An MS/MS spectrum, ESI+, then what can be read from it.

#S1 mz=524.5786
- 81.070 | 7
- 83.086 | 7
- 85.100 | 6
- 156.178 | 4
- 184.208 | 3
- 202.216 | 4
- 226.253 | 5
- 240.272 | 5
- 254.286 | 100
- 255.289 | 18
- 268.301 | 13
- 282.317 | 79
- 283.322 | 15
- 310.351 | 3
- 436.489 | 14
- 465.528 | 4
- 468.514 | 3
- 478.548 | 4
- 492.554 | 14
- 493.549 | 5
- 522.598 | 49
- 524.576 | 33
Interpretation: Best ion formula, uncertain: C35H74NO+. (p = 0.58). Retention 429 s.
Peaks:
  524.576 = precursor
  492.554 = C34H70N+ (CH4O lost)
  436.489 = C30H62N+ (C5H12O lost)
  282.317 = C19H40N+
  268.301 = C18H38N+
  254.286 = C17H36N+
  226.253 = C15H32N+
  85.100 = C6H13+
  83.086 = C6H11+
  81.070 = C6H9+

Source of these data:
Acquired on: maXis
Run type: blank
Dataset: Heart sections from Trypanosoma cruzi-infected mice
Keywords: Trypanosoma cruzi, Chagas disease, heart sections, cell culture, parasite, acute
